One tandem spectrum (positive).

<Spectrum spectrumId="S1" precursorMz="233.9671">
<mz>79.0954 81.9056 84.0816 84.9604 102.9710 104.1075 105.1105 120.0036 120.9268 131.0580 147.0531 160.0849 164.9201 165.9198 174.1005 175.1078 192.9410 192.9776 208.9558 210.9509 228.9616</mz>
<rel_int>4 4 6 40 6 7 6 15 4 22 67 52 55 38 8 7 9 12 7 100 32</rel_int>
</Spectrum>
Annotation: Likely inorganic or metal-containing ion. (p = 0.80). tR 34 s.

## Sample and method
Source given for the study: environmental samples
MS platform: Q Exactive
Preparation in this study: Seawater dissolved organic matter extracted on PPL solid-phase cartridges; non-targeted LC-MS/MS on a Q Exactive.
Extract: PPL solid-phase extraction
Material: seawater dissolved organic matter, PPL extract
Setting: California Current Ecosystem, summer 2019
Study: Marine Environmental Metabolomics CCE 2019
